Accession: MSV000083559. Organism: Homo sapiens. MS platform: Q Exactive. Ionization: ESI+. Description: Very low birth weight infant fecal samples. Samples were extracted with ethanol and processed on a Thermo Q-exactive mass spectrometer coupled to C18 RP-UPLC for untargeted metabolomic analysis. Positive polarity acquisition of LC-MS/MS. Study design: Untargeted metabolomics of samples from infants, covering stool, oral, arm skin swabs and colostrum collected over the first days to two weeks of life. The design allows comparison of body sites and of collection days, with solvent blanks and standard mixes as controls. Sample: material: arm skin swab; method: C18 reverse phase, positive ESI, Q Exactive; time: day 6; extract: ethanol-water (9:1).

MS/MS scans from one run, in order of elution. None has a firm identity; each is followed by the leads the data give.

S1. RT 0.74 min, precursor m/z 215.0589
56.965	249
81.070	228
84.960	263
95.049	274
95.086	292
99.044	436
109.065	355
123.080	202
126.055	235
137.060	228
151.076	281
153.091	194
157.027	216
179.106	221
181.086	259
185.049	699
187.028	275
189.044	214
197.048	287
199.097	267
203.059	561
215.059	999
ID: Neutral losses: H2O to 197.048, C2H4 to 187.028, CH2O to 185.049. Small ions: 95.086 C7H11+, 81.070 C6H9+. No confident formula. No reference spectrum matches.

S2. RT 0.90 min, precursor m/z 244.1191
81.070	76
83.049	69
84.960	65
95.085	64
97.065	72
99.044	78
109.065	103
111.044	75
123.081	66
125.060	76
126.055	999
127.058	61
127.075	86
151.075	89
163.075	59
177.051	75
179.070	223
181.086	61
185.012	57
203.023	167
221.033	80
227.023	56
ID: Small ions: 95.085 C7H11+, 81.070 C6H9+. Tentative formulas, best first: C11H18NO5+ (score 0.17, explains 77%). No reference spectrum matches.

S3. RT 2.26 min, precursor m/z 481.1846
107.049	63 C7H7O+
137.060	999 C8H9O2+
138.063	77
161.060	31
181.050	48 C9H9O4+
265.086	79 C17H13O3+
285.112	108 C17H17O4+
297.112	117 C18H17O4+
ID: Likely formula C27H28O8 ([M+H]+, ion C27H29O8+).

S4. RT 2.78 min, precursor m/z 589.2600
59.050	328 C3H7O+
69.034	134 C4H5O+
85.028	322 C4H5O2+
99.044	252 C5H7O2+
103.039	346 C4H7O3+
107.049	999 C7H7O+
107.085	197 C8H11+
109.028	264 C6H5O2+
109.065	173 C7H9O+
121.065	129 C8H9O+
123.080	164 C8H11O+
125.096	362 C8H13O+
127.039	675 C6H7O3+
127.112	135 C8H15O+
133.065	150 C9H9O+
143.107	358 C8H15O2+
145.050	242 C6H9O4+
147.081	147 C10H11O+
153.090	150 C9H13O2+
187.112	166 C13H15O+
189.128	174 C13H17O+
209.153	138 C13H21O2+
ID: Ion formula probably C31H41O11+. This scan alone may not settle the call.

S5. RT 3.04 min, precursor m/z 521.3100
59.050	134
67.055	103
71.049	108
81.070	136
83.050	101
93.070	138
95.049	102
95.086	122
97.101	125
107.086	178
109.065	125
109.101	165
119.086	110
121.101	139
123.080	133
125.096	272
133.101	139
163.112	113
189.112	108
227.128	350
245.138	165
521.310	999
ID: Small ions: 133.101 C10H13+, 121.101 C9H13+, 119.086 C9H11+, 109.101 C8H13+, 107.086 C8H11+, 97.101 C7H13+, 95.086 C7H11+, 93.070 C7H9+, 83.050 C5H7O+, 81.070 C6H9+, 67.055 C5H7+, 59.050 C3H7O+. Tentative formulas, best first: C29H45O8+ (score 0.38, explains 100%). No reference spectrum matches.

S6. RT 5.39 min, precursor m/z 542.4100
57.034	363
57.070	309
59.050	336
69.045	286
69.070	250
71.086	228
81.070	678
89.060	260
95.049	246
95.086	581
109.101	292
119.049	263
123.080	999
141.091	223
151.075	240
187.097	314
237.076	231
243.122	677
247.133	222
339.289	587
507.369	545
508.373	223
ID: Small ions: 109.101 C8H13+, 95.086 C7H11+, 89.060 C4H9O2+, 81.070 C6H9+, 71.086 C5H11+, 69.070 C5H9+, 69.045 C3H5N2+, 59.050 C3H7O+, 57.070 C4H9+, 57.034 C3H5O+. Commonly read as 89.060 (polyethylene glycol unit), though other structures fit. No confident formula. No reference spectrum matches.

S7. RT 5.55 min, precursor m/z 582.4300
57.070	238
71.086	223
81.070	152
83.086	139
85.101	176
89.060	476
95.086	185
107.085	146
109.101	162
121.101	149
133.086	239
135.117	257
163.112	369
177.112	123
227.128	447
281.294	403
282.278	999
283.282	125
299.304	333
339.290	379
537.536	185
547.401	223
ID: Small ions: 135.117 C10H15+, 121.101 C9H13+, 109.101 C8H13+, 107.085 C8H11+, 95.086 C7H11+, 89.060 C4H9O2+, 85.101 C6H13+, 83.086 C6H11+, 81.070 C6H9+, 71.086 C5H11+, 57.070 C4H9+. Commonly read as 89.060 (polyethylene glycol unit), though other structures fit. No confident formula. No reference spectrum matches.

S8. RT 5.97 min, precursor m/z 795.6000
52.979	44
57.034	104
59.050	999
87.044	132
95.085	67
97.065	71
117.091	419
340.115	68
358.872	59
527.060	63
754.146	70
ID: Small ions: 95.085 C7H11+, 87.044 C4H7O2+, 59.050 C3H7O+, 57.034 C3H5O+. No confident formula. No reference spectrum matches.
